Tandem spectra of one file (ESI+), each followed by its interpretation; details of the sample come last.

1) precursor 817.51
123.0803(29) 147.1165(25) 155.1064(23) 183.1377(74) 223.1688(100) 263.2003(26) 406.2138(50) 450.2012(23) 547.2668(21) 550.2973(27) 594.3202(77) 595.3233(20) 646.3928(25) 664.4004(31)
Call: Not annotated. Retention 15.3 min.

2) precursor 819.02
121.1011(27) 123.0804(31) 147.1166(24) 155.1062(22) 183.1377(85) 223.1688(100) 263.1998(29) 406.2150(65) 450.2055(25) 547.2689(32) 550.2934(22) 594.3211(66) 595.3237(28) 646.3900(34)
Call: Not annotated. Retention 15.5 min.

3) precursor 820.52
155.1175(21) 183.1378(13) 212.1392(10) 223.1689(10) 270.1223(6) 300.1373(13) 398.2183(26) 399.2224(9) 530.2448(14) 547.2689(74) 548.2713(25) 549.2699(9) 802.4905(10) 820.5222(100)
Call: Unassigned. Retention 15.4 min.

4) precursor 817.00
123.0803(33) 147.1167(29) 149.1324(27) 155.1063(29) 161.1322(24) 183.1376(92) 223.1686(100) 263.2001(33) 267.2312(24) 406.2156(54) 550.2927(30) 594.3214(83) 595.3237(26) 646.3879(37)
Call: Not annotated. Retention 15.3 min.

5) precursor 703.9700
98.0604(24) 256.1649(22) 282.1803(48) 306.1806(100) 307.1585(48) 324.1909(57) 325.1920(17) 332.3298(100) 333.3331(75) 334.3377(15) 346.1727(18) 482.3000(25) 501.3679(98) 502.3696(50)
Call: Low-mass fragments fit 98.0604 C5H8NO+. Retention 15.6 min.

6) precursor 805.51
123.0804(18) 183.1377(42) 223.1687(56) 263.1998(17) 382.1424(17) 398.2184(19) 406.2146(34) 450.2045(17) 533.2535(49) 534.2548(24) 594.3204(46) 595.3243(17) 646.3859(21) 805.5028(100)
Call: Unknown. Retention 15.1 min.

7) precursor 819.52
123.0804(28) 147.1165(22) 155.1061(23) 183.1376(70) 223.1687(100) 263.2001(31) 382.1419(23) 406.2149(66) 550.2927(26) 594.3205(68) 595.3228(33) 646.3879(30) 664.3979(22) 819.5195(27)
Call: Unknown. Retention 15.5 min.

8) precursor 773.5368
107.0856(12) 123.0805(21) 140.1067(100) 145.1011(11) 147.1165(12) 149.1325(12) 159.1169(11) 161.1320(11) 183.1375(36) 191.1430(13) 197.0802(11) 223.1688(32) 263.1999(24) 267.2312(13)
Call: Low-mass fragments fit 159.1169 C12H15+, 107.0856 C8H11+. Retention 15.5 min.

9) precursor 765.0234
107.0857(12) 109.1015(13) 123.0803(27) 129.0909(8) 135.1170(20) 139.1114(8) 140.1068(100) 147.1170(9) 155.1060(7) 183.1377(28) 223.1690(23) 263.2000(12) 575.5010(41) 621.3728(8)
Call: Low-mass fragments fit 109.1015 C8H13+, 107.0857 C8H11+. Retention 15.5 min.

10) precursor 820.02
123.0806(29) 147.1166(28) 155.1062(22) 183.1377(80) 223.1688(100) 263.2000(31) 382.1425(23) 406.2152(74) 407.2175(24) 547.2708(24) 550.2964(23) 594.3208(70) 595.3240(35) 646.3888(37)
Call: No annotation. Retention 15.5 min.

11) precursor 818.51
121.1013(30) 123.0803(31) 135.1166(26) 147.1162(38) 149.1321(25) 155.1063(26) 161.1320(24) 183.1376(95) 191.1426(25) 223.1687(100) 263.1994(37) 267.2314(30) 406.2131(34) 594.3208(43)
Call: Unassigned. Retention 15.6 min.

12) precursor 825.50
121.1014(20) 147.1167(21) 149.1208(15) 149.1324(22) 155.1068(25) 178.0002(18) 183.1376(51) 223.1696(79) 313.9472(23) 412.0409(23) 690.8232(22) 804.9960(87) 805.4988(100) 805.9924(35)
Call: No confident match or formula. Retention 15.3 min.

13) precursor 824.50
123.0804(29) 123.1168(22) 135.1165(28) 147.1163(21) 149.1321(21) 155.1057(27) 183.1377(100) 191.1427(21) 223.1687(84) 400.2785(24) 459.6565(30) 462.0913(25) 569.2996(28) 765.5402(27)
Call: Low-mass fragments fit 123.1168 C9H15+. Retention 15.2 min.

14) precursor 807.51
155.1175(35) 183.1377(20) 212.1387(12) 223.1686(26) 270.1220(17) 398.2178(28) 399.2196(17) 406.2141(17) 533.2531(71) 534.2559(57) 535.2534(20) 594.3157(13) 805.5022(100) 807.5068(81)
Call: Unknown. Retention 15.1 min.

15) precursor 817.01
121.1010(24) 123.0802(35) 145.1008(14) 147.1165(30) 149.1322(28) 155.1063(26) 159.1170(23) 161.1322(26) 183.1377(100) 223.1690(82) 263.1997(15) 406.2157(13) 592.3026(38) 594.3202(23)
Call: Low-mass fragments fit 159.1170 C12H15+. Retention 15.7 min.

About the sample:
Sample origin: Theonella swinhoei
Mass spectrometer: Q Exactive
Preparation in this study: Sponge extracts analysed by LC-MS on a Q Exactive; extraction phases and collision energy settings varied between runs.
Project: Theonella swinhoei (white chemotype)
